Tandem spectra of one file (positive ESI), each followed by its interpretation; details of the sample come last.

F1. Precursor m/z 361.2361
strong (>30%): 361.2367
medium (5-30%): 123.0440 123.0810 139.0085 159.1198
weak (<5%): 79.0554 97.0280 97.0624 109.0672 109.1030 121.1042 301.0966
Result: Best ion formula, uncertain: C20H34NaO4+. tR 7.3 min.

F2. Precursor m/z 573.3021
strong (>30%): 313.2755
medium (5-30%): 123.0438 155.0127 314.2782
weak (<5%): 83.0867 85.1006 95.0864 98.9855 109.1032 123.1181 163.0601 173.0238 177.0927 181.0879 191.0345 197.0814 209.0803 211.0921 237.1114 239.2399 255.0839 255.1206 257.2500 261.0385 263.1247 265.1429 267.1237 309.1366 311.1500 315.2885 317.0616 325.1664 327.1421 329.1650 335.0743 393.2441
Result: Probably LPI 16:0, C25H49O12P, as [M+H]+. Confidence 0.71. tR 6.8 min.

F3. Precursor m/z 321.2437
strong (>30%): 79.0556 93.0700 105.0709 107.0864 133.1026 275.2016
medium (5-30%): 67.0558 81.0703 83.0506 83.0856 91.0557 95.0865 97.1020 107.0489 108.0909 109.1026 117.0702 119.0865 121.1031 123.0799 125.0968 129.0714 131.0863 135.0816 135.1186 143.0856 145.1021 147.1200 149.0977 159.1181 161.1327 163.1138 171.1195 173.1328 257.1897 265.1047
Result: Mass differences fit C2H6O to 275.2016. A weak lead: FA 18:4;O ethyl ester, C20H32O3, [M+H]+. Confidence 0.68. tR 7.9 min.

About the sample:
Study organism: Homo sapiens
Instrument: maXis
Sample: extract: ethanol; method: C18 RP-UHPLC, positive polarity, Bruker maXis Impact; material: potatoes
Dataset: CIAO C18-LC-MS/MS Positive Polarity
